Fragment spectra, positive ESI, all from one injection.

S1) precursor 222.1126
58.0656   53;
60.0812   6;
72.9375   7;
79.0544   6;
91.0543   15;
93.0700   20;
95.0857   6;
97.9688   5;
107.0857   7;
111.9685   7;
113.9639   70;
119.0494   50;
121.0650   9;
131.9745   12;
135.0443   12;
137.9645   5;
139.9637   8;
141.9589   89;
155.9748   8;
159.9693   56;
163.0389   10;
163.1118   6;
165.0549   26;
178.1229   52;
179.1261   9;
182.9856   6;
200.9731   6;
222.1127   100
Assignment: Fragments: 178.1229 C11H16NO+, 119.0494 C8H7O+, 58.0656 C3H8N+. Tentative composition C12H16NO3+. Confidence 0.85. Retention 202 s.

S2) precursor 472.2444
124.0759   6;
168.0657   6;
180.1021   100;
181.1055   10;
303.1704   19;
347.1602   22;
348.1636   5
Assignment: C25H34N3O6+; most likely C25H33N3O6 as [M+H]+. No structure assigned. A better scan would help confirm this. Confidence 0.77. Retention 204 s.

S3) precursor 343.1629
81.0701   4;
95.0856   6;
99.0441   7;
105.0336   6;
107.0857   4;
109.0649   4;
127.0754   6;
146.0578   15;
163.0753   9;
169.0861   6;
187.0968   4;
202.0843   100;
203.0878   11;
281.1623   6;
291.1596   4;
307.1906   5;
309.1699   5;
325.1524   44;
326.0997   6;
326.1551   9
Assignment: Fragments: 325.1524 C17H22N2NaO3+, 202.0843 C10H13NNaO2+, 146.0578 C7H9NNaO+. C17H24N2NaO4+; most likely C17H24N2O4 as [M+Na]+. No structure assigned. Confidence 0.71. Retention 197 s.

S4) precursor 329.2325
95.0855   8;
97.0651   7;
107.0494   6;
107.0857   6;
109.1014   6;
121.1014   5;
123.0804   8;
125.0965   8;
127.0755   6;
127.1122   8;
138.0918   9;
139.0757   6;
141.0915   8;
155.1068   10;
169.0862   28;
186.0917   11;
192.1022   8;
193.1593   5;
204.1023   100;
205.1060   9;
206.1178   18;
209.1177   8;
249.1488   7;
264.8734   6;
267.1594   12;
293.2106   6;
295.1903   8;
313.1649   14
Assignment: Peaks explained: 267.1594 C15H23O4+, 169.0862 C9H13O3+, 155.1068 C9H15O2+. C18H33O5+; most likely C18H32O5 as [M+H]+. No structure assigned. Much of the strong signal is not assigned to this ion. Retention 209 s.

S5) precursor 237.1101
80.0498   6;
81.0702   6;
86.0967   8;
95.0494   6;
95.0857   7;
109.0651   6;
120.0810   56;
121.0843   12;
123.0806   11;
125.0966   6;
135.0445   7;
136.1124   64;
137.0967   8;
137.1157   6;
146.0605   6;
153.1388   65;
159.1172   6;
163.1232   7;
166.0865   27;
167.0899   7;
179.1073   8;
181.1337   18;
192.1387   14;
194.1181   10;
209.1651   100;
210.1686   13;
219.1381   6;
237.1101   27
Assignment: By mass alone: 163.1232 C10H15N2+, 137.0967 C9H13O+, 120.0810 C8H10N+, 95.0857 C7H11+, 86.0967 C5H12N+. Retention 200 s.

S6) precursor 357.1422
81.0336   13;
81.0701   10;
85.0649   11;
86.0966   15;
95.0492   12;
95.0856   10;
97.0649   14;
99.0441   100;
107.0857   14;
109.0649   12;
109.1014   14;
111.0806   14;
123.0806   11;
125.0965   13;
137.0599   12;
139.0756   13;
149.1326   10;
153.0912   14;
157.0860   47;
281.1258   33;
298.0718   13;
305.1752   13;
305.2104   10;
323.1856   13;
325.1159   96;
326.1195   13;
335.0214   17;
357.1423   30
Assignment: C17H22N2NaO5+; most likely C17H22N2O5 as [M+Na]+. No structure assigned. This ion alone may not settle the call. Confidence 0.79. Retention 197 s.

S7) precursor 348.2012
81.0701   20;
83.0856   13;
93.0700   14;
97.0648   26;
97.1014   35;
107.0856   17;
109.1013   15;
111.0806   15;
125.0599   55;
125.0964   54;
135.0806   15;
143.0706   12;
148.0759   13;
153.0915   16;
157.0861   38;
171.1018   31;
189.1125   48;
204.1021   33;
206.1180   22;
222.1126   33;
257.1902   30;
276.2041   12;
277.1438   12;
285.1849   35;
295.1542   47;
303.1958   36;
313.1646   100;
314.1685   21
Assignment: Peaks explained: 313.1646 C16H25O6+, 189.1125 C9H17O4+, 125.0964 C8H13O+, 125.0599 C7H9O2+. C16H30NO7+; most likely C16H26O7 as [M+NH4]+. No structure assigned. Confidence 0.81. Retention 210 s.
Structure candidates for C16H26O7 [M+NH4]+, most likely first: O=C(O)CCCCCCCC(=O)OC(=O)CCCCCC(=O)O (in silico) (11%); other (89%)

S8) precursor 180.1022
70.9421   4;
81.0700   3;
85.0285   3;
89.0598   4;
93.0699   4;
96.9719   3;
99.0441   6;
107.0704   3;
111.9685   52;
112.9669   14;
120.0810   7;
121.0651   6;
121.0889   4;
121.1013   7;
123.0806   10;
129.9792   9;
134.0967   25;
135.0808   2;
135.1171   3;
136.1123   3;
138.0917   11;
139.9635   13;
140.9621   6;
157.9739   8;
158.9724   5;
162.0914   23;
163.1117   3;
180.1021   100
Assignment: Main product ions: 162.0914 C10H12NO+, 138.0917 C8H12NO+, 134.0967 C9H12N+. C10H14NO2+; most likely C10H13NO2 as [M+H]+. No structure assigned. Retention 200 s.

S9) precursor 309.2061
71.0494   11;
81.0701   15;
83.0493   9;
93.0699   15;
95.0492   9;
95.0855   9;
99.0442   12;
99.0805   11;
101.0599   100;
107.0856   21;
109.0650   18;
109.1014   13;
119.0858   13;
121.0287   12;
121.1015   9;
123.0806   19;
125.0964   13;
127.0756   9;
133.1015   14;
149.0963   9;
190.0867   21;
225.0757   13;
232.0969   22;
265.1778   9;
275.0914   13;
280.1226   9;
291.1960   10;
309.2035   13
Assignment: Composition C18H29O4+; not identified further. A better scan would help confirm this. Confidence 0.97. Retention 202 s.

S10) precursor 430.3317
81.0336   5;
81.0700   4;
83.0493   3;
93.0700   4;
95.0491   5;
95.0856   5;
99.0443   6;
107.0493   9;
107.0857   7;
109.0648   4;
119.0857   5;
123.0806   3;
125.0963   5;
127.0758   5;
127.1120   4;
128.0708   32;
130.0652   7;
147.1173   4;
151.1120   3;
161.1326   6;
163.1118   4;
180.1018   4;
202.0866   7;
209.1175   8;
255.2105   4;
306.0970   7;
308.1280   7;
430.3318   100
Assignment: Main product ions: 209.1175 C12H17O3+, 202.0866 C12H12NO2+, 130.0652 C9H8N+, 128.0708 C6H10NO2+, 107.0857 C8H11+, 107.0493 C7H7O+. Tentative composition C27H44NO3+. Confidence 0.83. Retention 205 s.

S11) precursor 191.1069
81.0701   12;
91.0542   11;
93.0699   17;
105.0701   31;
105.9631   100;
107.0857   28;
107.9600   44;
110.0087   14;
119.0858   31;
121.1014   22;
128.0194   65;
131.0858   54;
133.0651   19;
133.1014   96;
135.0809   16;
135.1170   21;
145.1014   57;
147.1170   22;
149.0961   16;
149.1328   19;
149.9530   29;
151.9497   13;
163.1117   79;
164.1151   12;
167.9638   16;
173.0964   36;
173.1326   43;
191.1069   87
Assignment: Composition C12H15O2+; not identified further. Confidence 1.00. Retention 196 s.

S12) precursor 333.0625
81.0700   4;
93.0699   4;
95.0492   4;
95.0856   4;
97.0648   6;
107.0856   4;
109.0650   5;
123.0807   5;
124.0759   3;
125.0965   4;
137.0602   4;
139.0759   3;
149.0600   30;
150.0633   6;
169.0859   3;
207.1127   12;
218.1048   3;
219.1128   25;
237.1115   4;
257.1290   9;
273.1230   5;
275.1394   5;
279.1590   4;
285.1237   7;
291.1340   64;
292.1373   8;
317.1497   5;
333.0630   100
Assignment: Composition C12H14N4NaO4S+; not identified further. This ion alone may not settle the call. Retention 206 s.

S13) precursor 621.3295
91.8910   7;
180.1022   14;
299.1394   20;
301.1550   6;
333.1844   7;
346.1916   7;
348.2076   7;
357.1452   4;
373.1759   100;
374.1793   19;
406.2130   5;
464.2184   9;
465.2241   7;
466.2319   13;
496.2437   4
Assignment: Tentative composition C34H45N4O7+. Confidence 0.74. Retention 203 s.

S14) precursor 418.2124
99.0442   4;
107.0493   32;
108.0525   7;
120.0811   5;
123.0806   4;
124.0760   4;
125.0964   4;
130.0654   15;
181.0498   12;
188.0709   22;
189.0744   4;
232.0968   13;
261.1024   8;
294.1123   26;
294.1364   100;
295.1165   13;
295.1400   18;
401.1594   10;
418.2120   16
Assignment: By mass alone: 130.0654 C9H8N+, 120.0811 C8H10N+, 107.0493 C7H7O+. Retention 199 s.

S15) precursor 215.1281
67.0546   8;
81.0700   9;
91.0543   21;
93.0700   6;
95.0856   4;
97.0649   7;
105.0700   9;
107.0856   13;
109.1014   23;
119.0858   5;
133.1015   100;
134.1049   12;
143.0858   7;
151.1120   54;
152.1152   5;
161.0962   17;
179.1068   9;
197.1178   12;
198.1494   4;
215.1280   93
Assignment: Fragment formulas: 161.0962 C11H13O+, 151.1120 C10H15O+, 133.1015 C10H13+, 109.1014 C8H13+, 107.0856 C8H11+, 91.0543 C7H7+. Tentatively the lipid FA 11:2;O2 (C11H18O4, [M+H]+). Confidence 0.64. Retention 199 s.

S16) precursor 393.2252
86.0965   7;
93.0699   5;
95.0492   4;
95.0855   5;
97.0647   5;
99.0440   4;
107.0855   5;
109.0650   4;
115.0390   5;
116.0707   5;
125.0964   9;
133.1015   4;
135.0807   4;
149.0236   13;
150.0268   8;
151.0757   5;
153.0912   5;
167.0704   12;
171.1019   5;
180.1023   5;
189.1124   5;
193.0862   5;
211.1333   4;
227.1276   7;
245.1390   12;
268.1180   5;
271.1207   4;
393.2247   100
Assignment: By mass alone: 125.0964 C8H13O+, 116.0707 C5H10NO2+, 95.0855 C7H11+, 93.0699 C7H9+, 86.0965 C5H12N+. Retention 200 s.

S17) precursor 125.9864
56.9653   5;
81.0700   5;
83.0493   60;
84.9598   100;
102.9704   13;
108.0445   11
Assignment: Reads as calcium adduct ion (CaC3H4NO2+). Confidence 0.65. Retention 204 s.

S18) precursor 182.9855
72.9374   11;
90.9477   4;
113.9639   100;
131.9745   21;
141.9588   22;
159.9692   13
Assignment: Reads as inorganic or metal-containing ion. Confidence 0.80. Retention 210 s.

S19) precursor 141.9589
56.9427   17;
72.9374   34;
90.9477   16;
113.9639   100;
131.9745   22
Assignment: Reads as inorganic or metal-containing ion. Confidence 0.80. Retention 208 s.

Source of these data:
Sample origin: Homo sapiens
Mass spectrometer: Q Exactive
Study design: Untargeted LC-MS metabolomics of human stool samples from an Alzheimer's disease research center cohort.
Sample: material: stool
Project: U19 Stanford ADRC Samples
MassIVE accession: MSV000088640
